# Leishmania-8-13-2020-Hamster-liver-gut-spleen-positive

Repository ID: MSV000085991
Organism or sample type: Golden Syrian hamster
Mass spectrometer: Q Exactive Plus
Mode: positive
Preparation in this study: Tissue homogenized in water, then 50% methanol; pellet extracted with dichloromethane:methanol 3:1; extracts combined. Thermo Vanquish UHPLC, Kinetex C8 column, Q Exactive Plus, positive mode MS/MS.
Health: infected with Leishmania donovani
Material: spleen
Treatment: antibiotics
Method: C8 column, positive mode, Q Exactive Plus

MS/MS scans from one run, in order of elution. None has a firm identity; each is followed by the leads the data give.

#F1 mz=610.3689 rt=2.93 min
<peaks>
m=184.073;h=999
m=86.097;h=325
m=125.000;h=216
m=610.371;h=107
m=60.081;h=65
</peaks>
Tentatively the lipid PC 21:1;O2 (C29H56NO10P, [M+H]+).
Peak formulas, by exact mass: m/z 60.081 C3H10N+; m/z 86.097 C5H12N+; m/z 125.000 C2H6O4P+; m/z 184.073 C5H15NO4P+; m/z 610.371 C29H57NO10P+ precursor

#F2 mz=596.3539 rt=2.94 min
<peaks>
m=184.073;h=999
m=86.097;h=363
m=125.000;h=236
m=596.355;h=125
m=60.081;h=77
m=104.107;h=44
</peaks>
Probably PC 20:1;O2, C28H54NO10P, as [M+H]+.
Peak formulas, by exact mass: m/z 60.081 C3H10N+; m/z 86.097 C5H12N+; m/z 104.107 C5H14NO+; m/z 125.000 C2H6O4P+; m/z 184.073 C5H15NO4P+; m/z 596.355 C28H55NO10P+ precursor

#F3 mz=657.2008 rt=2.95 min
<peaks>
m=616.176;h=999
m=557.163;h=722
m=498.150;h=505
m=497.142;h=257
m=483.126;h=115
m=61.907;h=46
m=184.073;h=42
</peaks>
Candidate ion formulas, none certain: C23H38N4O16P+ (score 0.22, explains 96%).

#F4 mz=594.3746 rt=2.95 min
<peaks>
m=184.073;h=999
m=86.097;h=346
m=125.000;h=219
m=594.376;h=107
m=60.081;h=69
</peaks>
Probably PC 21:1;O, C29H57NO9P, as [M]+.
Peak formulas, by exact mass: m/z 60.081 C3H10N+; m/z 86.097 C5H12N+; m/z 125.000 C2H6O4P+; m/z 184.073 C5H15NO4P+; m/z 594.376 C29H57NO9P+ precursor

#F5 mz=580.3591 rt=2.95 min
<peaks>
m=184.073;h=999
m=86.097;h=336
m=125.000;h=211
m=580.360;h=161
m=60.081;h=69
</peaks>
Ion C28H55NO9P+, likely [M+H]+ of C28H54NO9P; structure open. Likely class: Glycerophospholipids.
Peak formulas, by exact mass: m/z 60.081 C3H10N+; m/z 86.097 C5H12N+; m/z 125.000 C2H6O4P+; m/z 184.073 C5H15NO4P+; m/z 580.360 C28H55NO9P+ precursor

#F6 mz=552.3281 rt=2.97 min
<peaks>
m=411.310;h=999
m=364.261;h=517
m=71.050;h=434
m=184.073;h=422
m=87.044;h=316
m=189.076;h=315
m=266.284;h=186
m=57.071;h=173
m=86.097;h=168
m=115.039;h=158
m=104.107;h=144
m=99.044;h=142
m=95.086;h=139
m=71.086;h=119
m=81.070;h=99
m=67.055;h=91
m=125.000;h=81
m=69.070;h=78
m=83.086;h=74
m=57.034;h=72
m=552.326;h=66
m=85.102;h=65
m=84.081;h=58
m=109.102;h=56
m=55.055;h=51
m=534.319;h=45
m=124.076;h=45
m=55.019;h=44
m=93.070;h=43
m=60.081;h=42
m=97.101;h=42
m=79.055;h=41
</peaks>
Ion formula probably C26H51NO9P+. Likely class: Glycerophospholipids.
Peak formulas, by exact mass: m/z 55.019 C3H3O+; m/z 55.055 C4H7+; m/z 57.034 C3H5O+; m/z 57.071 C4H9+; m/z 60.081 C3H10N+; m/z 67.055 C5H7+; m/z 69.070 C5H9+; m/z 71.050 C4H7O+; m/z 71.086 C5H11+; m/z 79.055 C6H7+; m/z 81.070 C6H9+; m/z 83.086 C6H11+; m/z 84.081 C5H10N+; m/z 85.102 C6H13+; m/z 86.097 C5H12N+; m/z 87.044 C4H7O2+; m/z 93.070 C7H9+; m/z 95.086 C7H11+; m/z 97.101 C7H13+; m/z 99.044 C5H7O2+; m/z 104.107 C5H14NO+; m/z 109.102 C8H13+; m/z 115.039 C5H7O3+; m/z 124.076 C7H10NO+; m/z 125.000 C2H6O4P+; m/z 184.073 C5H15NO4P+; m/z 189.076 C8H13O5+; m/z 266.284 C18H36N+; m/z 364.261 C18H39NO4P+; m/z 411.310 C24H43O5+; m/z 534.319 C26H49NO8P+ (H2O lost); m/z 552.326 C26H51NO9P+ precursor

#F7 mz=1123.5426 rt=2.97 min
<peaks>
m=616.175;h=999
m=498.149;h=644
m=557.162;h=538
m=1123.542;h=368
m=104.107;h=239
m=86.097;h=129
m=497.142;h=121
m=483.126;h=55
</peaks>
Small ions: 104.107 C5H14NO+, 86.097 C5H12N+.

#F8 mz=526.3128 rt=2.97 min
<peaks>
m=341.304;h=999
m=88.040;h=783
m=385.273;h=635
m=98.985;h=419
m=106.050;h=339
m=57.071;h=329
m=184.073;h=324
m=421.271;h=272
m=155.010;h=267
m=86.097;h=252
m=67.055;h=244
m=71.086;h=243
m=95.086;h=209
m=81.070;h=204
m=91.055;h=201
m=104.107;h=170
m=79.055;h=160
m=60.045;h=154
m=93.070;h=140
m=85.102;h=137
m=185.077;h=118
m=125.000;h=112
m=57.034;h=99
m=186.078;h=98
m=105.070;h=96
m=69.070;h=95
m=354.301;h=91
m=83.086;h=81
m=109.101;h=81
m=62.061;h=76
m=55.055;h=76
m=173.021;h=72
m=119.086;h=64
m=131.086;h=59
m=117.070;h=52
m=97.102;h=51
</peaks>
Tentatively the lipid LPS 18:0 (C24H48NO9P, [M+H]+).
Peak formulas, by exact mass: m/z 55.055 C4H7+; m/z 57.034 C3H5O+; m/z 57.071 C4H9+; m/z 60.045 C2H6NO+; m/z 62.061 C2H8NO+; m/z 67.055 C5H7+; m/z 69.070 C5H9+; m/z 71.086 C5H11+; m/z 79.055 C6H7+; m/z 81.070 C6H9+; m/z 83.086 C6H11+; m/z 85.102 C6H13+; m/z 86.097 C5H12N+; m/z 88.040 C3H6NO2+; m/z 91.055 C7H7+; m/z 93.070 C7H9+; m/z 95.086 C7H11+; m/z 97.102 C7H13+; m/z 98.985 H4O4P+; m/z 104.107 C5H14NO+; m/z 105.070 C8H9+; m/z 106.050 C3H8NO3+; m/z 109.101 C8H13+; m/z 117.070 C9H9+; m/z 119.086 C9H11+; m/z 125.000 C2H6O4P+; m/z 131.086 C10H11+; m/z 155.010 C3H8O5P+; m/z 173.021 C3H10O6P+; m/z 184.073 C5H15NO4P+; m/z 341.304 C21H41O3+; m/z 354.301 C21H40NO3+; m/z 385.273 C18H42O6P+; m/z 421.271 C21H42O6P+

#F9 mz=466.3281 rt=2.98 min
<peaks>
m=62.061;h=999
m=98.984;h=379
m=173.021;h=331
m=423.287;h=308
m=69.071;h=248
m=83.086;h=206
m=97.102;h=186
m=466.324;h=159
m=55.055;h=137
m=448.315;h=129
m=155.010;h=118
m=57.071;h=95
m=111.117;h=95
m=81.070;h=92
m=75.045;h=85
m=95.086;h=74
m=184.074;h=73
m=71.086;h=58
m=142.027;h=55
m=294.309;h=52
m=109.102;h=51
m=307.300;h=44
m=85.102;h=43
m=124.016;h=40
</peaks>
Ion C23H49NO6P+, likely [M+H]+ of C23H48NO6P; structure open.
Peak formulas, by exact mass: m/z 55.055 C4H7+; m/z 57.071 C4H9+; m/z 62.061 C2H8NO+; m/z 69.071 C5H9+; m/z 71.086 C5H11+; m/z 75.045 C3H7O2+; m/z 81.070 C6H9+; m/z 83.086 C6H11+; m/z 85.102 C6H13+; m/z 95.086 C7H11+; m/z 97.102 C7H13+; m/z 98.984 H4O4P+; m/z 109.102 C8H13+; m/z 111.117 C8H15+; m/z 124.016 C2H7NO3P+; m/z 142.027 C2H9NO4P+; m/z 155.010 C3H8O5P+; m/z 173.021 C3H10O6P+; m/z 184.074 C5H15NO4P+; m/z 307.300 C21H39O+; m/z 423.287 C21H44O6P+ (C2H5N lost)

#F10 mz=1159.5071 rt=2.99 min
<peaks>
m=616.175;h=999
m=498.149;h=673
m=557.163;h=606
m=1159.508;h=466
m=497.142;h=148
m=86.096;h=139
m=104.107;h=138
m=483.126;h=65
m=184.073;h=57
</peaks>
Small ions: 104.107 C5H14NO+, 86.096 C5H12N+.

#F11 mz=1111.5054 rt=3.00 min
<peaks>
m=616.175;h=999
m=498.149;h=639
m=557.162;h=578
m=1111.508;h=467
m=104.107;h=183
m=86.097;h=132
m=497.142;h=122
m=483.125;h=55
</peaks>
Small ions: 104.107 C5H14NO+, 86.097 C5H12N+.

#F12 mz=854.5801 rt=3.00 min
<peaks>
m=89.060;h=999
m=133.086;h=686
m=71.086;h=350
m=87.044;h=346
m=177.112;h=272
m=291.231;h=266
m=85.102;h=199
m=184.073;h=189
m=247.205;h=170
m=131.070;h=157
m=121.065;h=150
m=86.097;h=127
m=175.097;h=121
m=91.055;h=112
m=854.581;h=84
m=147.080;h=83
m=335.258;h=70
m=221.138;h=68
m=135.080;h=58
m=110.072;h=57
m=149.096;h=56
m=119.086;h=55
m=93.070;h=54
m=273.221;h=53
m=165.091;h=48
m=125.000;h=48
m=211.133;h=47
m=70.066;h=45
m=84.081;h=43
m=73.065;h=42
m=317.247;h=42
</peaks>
[M+NH4]+ of C43H80O15; a weak lead is CCCCCCCCCc1ccc(OCCOCCOCCOCCOCCOCCOCCOCCOCCOCCOCCOCCOCCOCCO)cc1 or something close to it.
Possible structures for C43H80O15 [M+NH4]+ (probability): CCCCCCCCCc1ccc(OCCOCCOCCOCCOCCOCCOCCOCCOCCOCCOCCOCCOCCOCCO)cc1 33%; CCC(C)CCC(CC)c1ccc(OCCOCCOCCOCCOCCOCCOCCOCCOCCOCCOCCOCCOCCOCCO)cc1 6%; CCCCCCC(C)(C)c1ccc(OCCOCCOCCOCCOCCOCCOCCOCCOCCOCCOCCOCCOCCOCCO)cc1 4%; something else 57%
Peak formulas, by exact mass: m/z 71.086 C5H11+; m/z 73.065 C4H9O+; m/z 85.102 C6H13+; m/z 87.044 C4H7O2+; m/z 89.060 C4H9O2+; m/z 91.055 C7H7+; m/z 93.070 C7H9+; m/z 119.086 C9H11+; m/z 121.065 C8H9O+; m/z 131.070 C6H11O3+; m/z 133.086 C6H13O3+; m/z 135.080 C9H11O+; m/z 147.080 C10H11O+; m/z 149.096 C10H13O+; m/z 165.091 C10H13O2+; m/z 175.097 C8H15O4+; m/z 177.112 C8H17O4+; m/z 184.073 C9H12O4+•; m/z 211.133 C12H19O3+; m/z 221.138 C10H21O5+; m/z 247.205 C17H27O+; m/z 273.221 C19H29O+; m/z 291.231 C19H31O2+; m/z 317.247 C21H33O2+; m/z 335.258 C21H35O3+; m/z 854.581 C43H84NO15+ precursor

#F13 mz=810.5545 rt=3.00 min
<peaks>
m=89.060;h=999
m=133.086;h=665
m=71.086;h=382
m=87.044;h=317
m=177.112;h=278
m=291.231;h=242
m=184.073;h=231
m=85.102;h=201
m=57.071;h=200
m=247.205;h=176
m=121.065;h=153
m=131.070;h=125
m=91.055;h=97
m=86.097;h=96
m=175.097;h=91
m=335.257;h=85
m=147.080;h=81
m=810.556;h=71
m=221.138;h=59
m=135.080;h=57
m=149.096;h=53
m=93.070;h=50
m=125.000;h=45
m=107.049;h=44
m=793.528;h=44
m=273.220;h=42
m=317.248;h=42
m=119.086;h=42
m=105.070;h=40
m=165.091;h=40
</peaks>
Likely CCCCCCCCCc1ccc(OCCOCCOCCOCCOCCOCCOCCOCCOCCOCCOCCOCCOCCO)cc1 (C41H76O14, [M+NH4]+).
Possible structures for C41H76O14 [M+NH4]+ (probability): CCCCCCCCCc1ccc(OCCOCCOCCOCCOCCOCCOCCOCCOCCOCCOCCOCCOCCO)cc1 78%; something else 22%
Peak formulas, by exact mass: m/z 57.071 C4H9+; m/z 71.086 C5H11+; m/z 85.102 C6H13+; m/z 87.044 C4H7O2+; m/z 89.060 C4H9O2+; m/z 91.055 C7H7+ benzyl/tropylium; m/z 93.070 C7H9+; m/z 105.070 C8H9+; m/z 107.049 C7H7O+ hydroxybenzyl; m/z 119.086 C9H11+; m/z 121.065 C8H9O+; m/z 131.070 C6H11O3+; m/z 133.086 C6H13O3+; m/z 135.080 C9H11O+; m/z 147.080 C10H11O+; m/z 149.096 C10H13O+; m/z 165.091 C10H13O2+; m/z 175.097 C8H15O4+; m/z 177.112 C8H17O4+; m/z 184.073 C9H12O4+•; m/z 221.138 C10H21O5+; m/z 247.205 C17H27O+; m/z 273.220 C19H29O+; m/z 291.231 C19H31O2+; m/z 317.248 C21H33O2+; m/z 335.257 C21H35O3+; m/z 810.556 C41H80NO14+ precursor

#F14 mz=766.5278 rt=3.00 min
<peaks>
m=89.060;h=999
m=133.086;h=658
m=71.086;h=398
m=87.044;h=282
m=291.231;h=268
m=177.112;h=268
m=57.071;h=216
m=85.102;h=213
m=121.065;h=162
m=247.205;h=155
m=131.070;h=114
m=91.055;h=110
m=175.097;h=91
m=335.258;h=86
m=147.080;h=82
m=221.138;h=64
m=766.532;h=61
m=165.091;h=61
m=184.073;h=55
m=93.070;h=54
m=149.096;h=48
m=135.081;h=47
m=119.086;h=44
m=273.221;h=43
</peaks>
[M+NH4]+ of C39H72O13; a weak lead is CCCCCCCCCc1ccc(OCCOCCOCCOCCOCCOCCOCCOCCOCCOCCOCCOCCO)cc1 or something close to it.
Possible structures for C39H72O13 [M+NH4]+ (probability): CCCCCCCCCc1ccc(OCCOCCOCCOCCOCCOCCOCCOCCOCCOCCOCCOCCO)cc1 33%; CCCCCCC(C)(C)c1ccc(OCCOCCOCCOCCOCCOCCOCCOCCOCCOCCOCCOCCO)cc1 4%; something else 63%
Peak formulas, by exact mass: m/z 57.071 C4H9+; m/z 71.086 C5H11+; m/z 85.102 C6H13+; m/z 87.044 C4H7O2+; m/z 89.060 C4H9O2+; m/z 91.055 C7H7+; m/z 93.070 C7H9+; m/z 119.086 C9H11+; m/z 121.065 C8H9O+; m/z 131.070 C6H11O3+; m/z 133.086 C6H13O3+; m/z 135.081 C9H11O+; m/z 147.080 C10H11O+; m/z 149.096 C10H13O+; m/z 165.091 C10H13O2+; m/z 175.097 C8H15O4+; m/z 177.112 C8H17O4+; m/z 221.138 C10H21O5+; m/z 247.205 C17H27O+; m/z 273.221 C19H29O+; m/z 291.231 C19H31O2+; m/z 335.258 C21H35O3+; m/z 766.532 C39H76NO13+ precursor

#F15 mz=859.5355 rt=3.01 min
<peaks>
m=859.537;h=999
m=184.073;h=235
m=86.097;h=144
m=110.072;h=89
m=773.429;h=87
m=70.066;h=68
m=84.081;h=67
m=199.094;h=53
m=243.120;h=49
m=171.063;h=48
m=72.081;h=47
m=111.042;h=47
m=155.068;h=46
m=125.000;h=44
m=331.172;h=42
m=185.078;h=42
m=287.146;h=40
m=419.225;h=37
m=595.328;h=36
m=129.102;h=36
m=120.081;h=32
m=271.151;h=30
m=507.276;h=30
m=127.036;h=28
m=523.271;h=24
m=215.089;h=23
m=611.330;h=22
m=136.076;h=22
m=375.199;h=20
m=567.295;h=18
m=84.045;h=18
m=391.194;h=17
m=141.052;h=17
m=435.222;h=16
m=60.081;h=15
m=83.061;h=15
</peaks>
Small ions: 136.076 C8H10NO+, 120.081 C8H10N+, 86.097 C5H12N+, 84.081 C5H10N+, 84.045 C4H6NO+, 83.061 C4H7N2+, 72.081 C4H10N+, 70.066 C4H8N+, 60.081 C3H10N+.

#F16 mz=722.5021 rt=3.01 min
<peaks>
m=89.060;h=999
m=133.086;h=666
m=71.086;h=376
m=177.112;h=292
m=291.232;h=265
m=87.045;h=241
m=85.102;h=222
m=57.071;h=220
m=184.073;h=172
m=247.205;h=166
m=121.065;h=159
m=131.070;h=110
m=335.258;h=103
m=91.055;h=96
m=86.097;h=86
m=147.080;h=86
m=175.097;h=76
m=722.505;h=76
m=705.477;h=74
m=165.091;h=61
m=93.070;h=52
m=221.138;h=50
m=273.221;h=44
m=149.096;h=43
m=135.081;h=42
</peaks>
[M+NH4]+ of C37H68O12; a weak lead is CCCCCCCCCc1ccc(OCCOCCOCCOCCOCCOCCOCCOCCOCCOCCOCCO)cc1 or something close to it. Likely class: Phenol ethers.
Possible structures for C37H68O12 [M+NH4]+ (probability): CCCCCCCCCc1ccc(OCCOCCOCCOCCOCCOCCOCCOCCOCCOCCOCCO)cc1 37%; CCCCCCC(C)(C)c1ccc(OCCOCCOCCOCCOCCOCCOCCOCCOCCOCCOCCO)cc1 11%; CCC(C)CCC(CC)c1ccc(OCCOCCOCCOCCOCCOCCOCCOCCOCCOCCOCCO)cc1 6%; something else 46%
Peak formulas, by exact mass: m/z 57.071 C4H9+; m/z 71.086 C5H11+; m/z 85.102 C6H13+; m/z 87.045 C4H7O2+; m/z 89.060 C4H9O2+; m/z 91.055 C7H7+; m/z 93.070 C7H9+; m/z 121.065 C8H9O+; m/z 131.070 C6H11O3+; m/z 133.086 C6H13O3+; m/z 135.081 C9H11O+; m/z 147.080 C10H11O+; m/z 149.096 C10H13O+; m/z 165.091 C10H13O2+; m/z 175.097 C8H15O4+; m/z 177.112 C8H17O4+; m/z 184.073 C9H12O4+•; m/z 221.138 C10H21O5+; m/z 247.205 C17H27O+; m/z 273.221 C19H29O+; m/z 291.232 C19H31O2+; m/z 335.258 C21H35O3+; m/z 705.477 C37H69O12+ (NH3 lost); m/z 722.505 C37H72NO12+ precursor
